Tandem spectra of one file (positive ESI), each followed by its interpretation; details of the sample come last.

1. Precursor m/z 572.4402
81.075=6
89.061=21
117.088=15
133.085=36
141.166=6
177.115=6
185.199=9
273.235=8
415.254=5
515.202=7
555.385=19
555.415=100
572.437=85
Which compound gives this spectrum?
Neutral losses: NH3 to 555.415. Small ions: 89.061 C4H9O2+. Often a marker: 89.061 (polyethylene glycol unit); isomers are possible. Retention time: 12.8 min.

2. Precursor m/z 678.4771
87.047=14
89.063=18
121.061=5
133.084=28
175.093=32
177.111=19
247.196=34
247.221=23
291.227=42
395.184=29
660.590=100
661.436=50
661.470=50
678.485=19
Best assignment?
Ion formula C35H68NO11+; adduct and structure open. A better scan would help confirm this. Retention time: 12.8 min.

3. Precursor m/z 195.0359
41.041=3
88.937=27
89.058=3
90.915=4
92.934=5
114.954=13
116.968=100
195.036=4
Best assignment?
Likely inorganic or metal-containing ion. Retention time: 12.8 min.

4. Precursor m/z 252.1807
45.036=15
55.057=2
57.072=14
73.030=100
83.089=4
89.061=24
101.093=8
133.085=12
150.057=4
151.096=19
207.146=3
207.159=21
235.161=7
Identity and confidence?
Tentatively 2-[2-(2-butoxyethoxy)ethoxy]ethyl formate, CCCCOCCOCCOCCOC=O or a related isomer (C11H22O5, [M+NH4]+). Retention time: 12.8 min.
Peak formulas, by exact mass: 207.159: C10H23O4+ loss of CH3NO | 151.096: C6H15O4+ | 89.061: C4H9O2+ | 73.030: C3H5O2+
Chance of each structure for C11H22O5 [M+NH4]+: 2-[2-(2-butoxyethoxy)ethoxy]ethyl formate, CCCCOCCOCCOCCOC=O (42%) | something else (58%)

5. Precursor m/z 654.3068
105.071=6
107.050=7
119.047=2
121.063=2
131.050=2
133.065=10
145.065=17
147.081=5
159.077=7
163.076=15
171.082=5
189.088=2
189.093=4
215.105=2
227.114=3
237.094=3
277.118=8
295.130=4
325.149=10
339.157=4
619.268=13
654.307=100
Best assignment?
Neutral losses: H2O + NH3 to 619.268. Small ions: 105.071 C8H9+. Retention time: 12.9 min.

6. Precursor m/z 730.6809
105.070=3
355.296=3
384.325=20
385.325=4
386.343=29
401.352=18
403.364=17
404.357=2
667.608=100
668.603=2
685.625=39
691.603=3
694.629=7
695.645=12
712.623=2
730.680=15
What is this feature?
Neutral losses: H2O + NH3 to 695.645, C2H7N to 685.625. Retention time: 12.9 min.

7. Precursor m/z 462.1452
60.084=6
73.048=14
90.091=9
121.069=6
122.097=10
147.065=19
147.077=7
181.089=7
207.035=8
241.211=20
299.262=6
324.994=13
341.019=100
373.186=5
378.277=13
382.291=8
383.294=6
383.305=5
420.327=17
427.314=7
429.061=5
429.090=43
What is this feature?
Likely siloxane background ion. Retention time: 12.9 min.

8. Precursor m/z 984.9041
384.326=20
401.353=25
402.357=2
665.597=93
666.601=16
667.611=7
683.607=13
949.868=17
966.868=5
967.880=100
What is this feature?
Neutral losses: NH3 to 967.880, H2O + NH3 to 949.868. Retention time: 13.0 min.

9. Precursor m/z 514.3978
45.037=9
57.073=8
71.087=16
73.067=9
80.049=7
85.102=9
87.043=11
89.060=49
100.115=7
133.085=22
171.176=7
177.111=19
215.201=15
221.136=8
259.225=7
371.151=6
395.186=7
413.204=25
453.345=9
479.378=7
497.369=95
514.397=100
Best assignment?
Best ion formula, uncertain: C25H56NO9+. Retention time: 13.0 min.
Peak formulas, by exact mass: 514.397: C25H56NO9+ precursor | 497.369: C25H53O9+ loss of NH3 | 453.345: C23H49O8+ loss of C2H7NO | 215.201: C13H27O2+ | 177.111: C8H17O4+ | 171.176: C11H23O+ | 89.060: C4H9O2+ | 87.043: C4H7O2+ | 85.102: C6H13+ | 71.087: C5H11+
Chance of each structure for C25H52O9 [M+NH4]+: CCCCCCCCCOCCOCCOCCOCCOCCOCCOCCOCCO (18%) | something else (82%)

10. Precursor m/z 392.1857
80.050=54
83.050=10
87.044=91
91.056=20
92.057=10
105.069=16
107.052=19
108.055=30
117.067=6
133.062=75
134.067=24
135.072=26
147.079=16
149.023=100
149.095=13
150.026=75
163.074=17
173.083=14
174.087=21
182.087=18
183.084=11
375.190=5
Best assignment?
Small ions: 174.087 C6H12N3O3+, 87.044 C4H7O2+, 80.050 C5H6N+. Formula candidates: C16H30N3O6S+ (91% of fragment height). Retention time: 13.0 min.

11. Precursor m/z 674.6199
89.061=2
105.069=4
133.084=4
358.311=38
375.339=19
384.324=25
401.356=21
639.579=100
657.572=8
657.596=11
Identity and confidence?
Neutral losses: NH3 to 657.596, H2O + NH3 to 639.579. Formula candidates: C42H80N3O3+ (91% of fragment height). If C42H80N3O3+: assigned ions: 657.596 C42H77N2O3+, 639.579 C42H75N2O2+, 401.356 C26H45N2O+, 384.324 C21H42N3O3+, 375.339 C24H43N2O+, 358.311 C24H40NO+. Retention time: 13.0 min.

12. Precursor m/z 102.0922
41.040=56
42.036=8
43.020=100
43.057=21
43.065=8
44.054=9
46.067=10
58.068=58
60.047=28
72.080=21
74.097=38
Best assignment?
Ion formula C5H12NO+; adduct and structure open. Some main peaks are unassigned, so the spectrum may be mixed. Retention time: 13.1 min.

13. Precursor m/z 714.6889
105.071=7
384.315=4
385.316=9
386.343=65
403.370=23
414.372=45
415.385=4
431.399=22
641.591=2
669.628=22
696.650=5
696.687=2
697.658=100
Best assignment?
Ion C46H88N3O2+, likely [M+NH4]+ of C46H84N2O2; structure open. Retention time: 13.1 min.
Peak formulas, by exact mass: 697.658: C46H85N2O2+ loss of NH3 | 669.628: C44H81N2O2+ loss of C2H7N | 431.399: C28H51N2O+ | 414.372: C28H48NO+ | 403.370: C26H47N2O+ | 386.343: C26H44NO+ | 105.071: C8H9+
Chance of each structure for C46H84N2O2 [M+NH4]+: CCCCCCCCCCCCCCCCCCCC(=O)NCc1cccc(CNC(=O)CCCCCCCCCCCCCCCCC)c1 (in silico) (16%) | something else (84%)

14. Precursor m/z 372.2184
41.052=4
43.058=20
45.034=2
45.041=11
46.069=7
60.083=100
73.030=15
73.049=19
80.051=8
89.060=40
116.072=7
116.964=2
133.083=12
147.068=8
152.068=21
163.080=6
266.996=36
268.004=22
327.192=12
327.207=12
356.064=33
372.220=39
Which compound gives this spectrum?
Small ions: 116.072 C5H10NO2+, 89.060 C4H9O2+. Often a marker: 89.060 (polyethylene glycol unit); isomers are possible. Retention time: 13.1 min.

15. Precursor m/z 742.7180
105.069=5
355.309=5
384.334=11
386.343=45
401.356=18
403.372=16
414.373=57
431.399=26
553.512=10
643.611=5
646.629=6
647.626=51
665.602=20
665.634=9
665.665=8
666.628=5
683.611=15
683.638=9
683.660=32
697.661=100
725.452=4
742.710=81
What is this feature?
Neutral losses: C2H7N to 697.661. Formula candidates: C48H92N3O2+ (83% of fragment height). Retention time: 13.1 min.

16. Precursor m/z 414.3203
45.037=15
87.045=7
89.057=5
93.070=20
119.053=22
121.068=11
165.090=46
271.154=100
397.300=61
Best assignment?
Tentatively CCCCCCC(C)(C)c1ccc(OCCOCCOCCOCCO)cc1 or a related isomer (C23H40O5, [M+NH4]+). Retention time: 13.1 min.
Peak formulas, by exact mass: 271.154: C14H23O5+ | 165.090: C10H13O2+ | 93.070: C7H9+ | 87.045: C4H7O2+
Chance of each structure for C23H40O5 [M+NH4]+: CCCCCCC(C)(C)c1ccc(OCCOCCOCCOCCO)cc1 (23%) | nonoxynol 4, CCCCCCCCCc1ccc(OCCOCCOCCOCCO)cc1 (10%) | something else (67%)

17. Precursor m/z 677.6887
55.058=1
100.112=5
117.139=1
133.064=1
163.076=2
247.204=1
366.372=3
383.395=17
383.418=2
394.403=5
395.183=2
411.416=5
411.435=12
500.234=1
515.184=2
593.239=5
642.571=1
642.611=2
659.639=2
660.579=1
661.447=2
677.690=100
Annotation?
Best ion formula, uncertain: C44H89N2O2+. A better scan would help confirm this. Retention time: 13.2 min.

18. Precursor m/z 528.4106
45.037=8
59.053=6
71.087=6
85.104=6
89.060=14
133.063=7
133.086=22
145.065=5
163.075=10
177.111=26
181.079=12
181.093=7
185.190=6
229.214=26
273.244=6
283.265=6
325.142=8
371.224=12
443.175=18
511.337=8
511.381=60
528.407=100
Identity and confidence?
Tentatively CCCCCCCCCCOCCOCCOCCOCCOCCOCCOCCOCCO or a related isomer (C26H54O9, [M+NH4]+). Retention time: 13.2 min.
Peak formulas, by exact mass: 528.407: C26H58NO9+ precursor | 511.381: C26H55O9+ loss of NH3 | 283.265: C18H35O2+ | 273.244: C16H33O3+ | 185.190: C12H25O+ | 177.111: C8H17O4+ | 163.075: C10H11O2+ | 145.065: C10H9O+ | 133.086: C6H13O3+ | 89.060: C4H9O2+ | 71.087: C5H11+
Chance of each structure for C26H54O9 [M+NH4]+: CCCCCCCCCCOCCOCCOCCOCCOCCOCCOCCOCCO (68%) | something else (32%)

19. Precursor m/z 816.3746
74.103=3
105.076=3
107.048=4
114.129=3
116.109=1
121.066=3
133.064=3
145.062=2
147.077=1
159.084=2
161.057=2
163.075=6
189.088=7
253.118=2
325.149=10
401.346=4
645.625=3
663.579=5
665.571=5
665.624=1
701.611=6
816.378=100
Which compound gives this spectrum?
Small ions: 116.109 C6H14NO+, 114.129 C7H16N+. Retention time: 13.3 min.

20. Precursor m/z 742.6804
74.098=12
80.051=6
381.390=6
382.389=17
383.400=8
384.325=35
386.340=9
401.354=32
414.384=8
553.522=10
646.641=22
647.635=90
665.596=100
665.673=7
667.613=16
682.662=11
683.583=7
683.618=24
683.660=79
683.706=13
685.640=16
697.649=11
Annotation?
Neutral losses: C2H4O2 to 682.662. Small ions: 80.051 C5H6N+, 74.098 C4H12N+. Retention time: 13.4 min.

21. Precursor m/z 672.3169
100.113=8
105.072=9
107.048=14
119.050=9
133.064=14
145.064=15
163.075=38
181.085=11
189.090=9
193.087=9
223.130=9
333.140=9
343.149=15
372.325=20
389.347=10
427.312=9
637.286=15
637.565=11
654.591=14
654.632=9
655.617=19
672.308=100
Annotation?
Small ions: 100.113 C6H14N+. Retention time: 13.5 min.

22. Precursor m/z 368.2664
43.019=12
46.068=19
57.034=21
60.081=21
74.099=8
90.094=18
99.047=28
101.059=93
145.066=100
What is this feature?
Small ions: 60.081 C3H10N+, 57.034 C3H5O+, 43.019 C2H3O+. Formula candidates: C17H38NO7+ (66% of fragment height). Retention time: 13.5 min.

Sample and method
Source given for the study: unidentified soil organisms
MS platform: TripleTOF 5600
This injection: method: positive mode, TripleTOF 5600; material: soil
Project: Nitrogen deposition soil samples
